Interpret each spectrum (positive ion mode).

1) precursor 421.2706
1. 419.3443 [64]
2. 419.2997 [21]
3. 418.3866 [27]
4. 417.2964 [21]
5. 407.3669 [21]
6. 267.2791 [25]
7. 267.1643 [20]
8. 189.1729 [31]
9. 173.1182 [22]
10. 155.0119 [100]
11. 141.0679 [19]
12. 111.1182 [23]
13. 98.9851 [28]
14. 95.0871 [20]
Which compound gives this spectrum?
Fragments with one fitting formula: 111.1182 C8H15+, 95.0871 C7H11+. Observed at 10.7 min.

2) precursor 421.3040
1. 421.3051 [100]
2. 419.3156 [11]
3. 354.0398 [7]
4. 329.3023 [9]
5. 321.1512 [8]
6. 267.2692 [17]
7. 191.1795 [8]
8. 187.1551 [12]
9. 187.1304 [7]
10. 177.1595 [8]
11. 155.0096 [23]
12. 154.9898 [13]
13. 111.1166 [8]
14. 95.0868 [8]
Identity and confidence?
Fragments with one fitting formula: 111.1166 C8H15+, 95.0868 C7H11+. Observed at 10.9 min.

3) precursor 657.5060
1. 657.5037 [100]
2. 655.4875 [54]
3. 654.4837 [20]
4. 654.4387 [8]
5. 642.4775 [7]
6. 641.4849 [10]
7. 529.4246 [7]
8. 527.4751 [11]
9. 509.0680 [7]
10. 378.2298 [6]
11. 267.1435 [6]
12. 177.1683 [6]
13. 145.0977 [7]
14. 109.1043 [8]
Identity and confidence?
No annotation. Observed at 11.7 min.

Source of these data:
Species: Mus musculus
Mass spectrometer: maXis
Preparation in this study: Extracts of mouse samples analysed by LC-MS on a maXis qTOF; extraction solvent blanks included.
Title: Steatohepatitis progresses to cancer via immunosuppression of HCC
